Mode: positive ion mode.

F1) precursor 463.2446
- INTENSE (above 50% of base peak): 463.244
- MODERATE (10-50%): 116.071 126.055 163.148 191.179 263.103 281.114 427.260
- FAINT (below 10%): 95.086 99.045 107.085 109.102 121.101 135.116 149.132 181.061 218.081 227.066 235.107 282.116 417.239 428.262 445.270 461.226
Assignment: Precursor loses CH2O2 to 417.239. Low-mass fragments fit 163.148 C12H19+, 126.055 C6H8NO2+, 121.101 C9H13+, 116.071 C5H10NO2+, 95.086 C7H11+. Formula candidates: C24H35N2O7+ (score 0.24, explains 82%). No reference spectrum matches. RT = 414 s

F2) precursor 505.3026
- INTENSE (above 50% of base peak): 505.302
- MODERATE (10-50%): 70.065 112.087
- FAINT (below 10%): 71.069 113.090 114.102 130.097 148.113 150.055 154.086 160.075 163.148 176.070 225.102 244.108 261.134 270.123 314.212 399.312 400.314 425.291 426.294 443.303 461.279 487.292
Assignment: Low-mass fragments fit 163.148 C12H19+, 70.065 C4H8N+. Often a marker: 70.065 (proline immonium); isomers are possible. No confident formula. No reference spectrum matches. RT = 414 s

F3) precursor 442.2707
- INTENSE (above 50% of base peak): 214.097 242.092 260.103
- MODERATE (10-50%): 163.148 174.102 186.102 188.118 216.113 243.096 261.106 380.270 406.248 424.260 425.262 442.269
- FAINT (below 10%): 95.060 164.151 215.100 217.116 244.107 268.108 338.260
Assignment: Precursor loses H2O to 424.260, 2 H2O to 406.248. Tentative composition C25H36N3O4+. (p = 0.63). RT = 414 s

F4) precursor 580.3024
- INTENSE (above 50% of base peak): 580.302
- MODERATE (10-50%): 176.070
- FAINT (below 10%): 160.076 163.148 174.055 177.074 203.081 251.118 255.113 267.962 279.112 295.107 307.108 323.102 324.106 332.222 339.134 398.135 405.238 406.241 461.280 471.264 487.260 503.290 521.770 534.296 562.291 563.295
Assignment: Precursor loses H2O to 562.291. Low-mass fragments fit 163.148 C12H19+. Formula candidates: C32H42N3O7+ (score 0.08, explains 95%). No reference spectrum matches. RT = 414 s

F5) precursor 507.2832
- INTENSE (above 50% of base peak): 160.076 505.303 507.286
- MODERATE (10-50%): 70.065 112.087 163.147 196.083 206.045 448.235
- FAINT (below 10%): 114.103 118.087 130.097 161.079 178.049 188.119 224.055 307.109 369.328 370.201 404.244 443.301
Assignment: Low-mass fragments fit 163.147 C12H19+, 130.097 C5H12N3O+, 70.065 C4H8N+. Often a marker: 70.065 (proline immonium); isomers are possible. No confident formula. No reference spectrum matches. RT = 409 s

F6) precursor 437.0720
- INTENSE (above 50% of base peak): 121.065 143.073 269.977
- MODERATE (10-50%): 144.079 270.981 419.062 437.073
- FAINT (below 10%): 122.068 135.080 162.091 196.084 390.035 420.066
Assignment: Precursor loses H2O to 419.062. Low-mass fragments fit 121.065 C8H9O+. No confident formula. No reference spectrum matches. RT = 411 s

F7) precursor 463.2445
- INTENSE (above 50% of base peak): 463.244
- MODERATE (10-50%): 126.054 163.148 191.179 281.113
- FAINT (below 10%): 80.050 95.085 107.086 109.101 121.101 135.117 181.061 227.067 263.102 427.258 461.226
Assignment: Low-mass fragments fit 163.148 C12H19+, 135.117 C10H15+, 121.101 C9H13+, 95.085 C7H11+, 80.050 C5H6N+. No confident formula. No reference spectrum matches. RT = 413 s

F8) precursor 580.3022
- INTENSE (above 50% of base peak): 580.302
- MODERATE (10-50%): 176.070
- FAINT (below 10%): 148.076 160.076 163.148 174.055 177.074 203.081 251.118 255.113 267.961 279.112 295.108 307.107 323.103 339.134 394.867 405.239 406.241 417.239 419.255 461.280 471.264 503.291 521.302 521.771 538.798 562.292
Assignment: Low-mass fragments fit 163.148 C12H19+. Formula candidates: C32H42N3O7+ (score 0.11, explains 83%). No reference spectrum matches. RT = 412 s

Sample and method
Source: Dendrilla (sponge)
Preparation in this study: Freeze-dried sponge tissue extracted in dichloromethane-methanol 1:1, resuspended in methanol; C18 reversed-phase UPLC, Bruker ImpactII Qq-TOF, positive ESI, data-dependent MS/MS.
Extract: dichloromethane-methanol (1:1)
Method: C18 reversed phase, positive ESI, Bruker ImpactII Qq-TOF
Material: frozen sponge tissue
Setting: Solomon Islands
Project: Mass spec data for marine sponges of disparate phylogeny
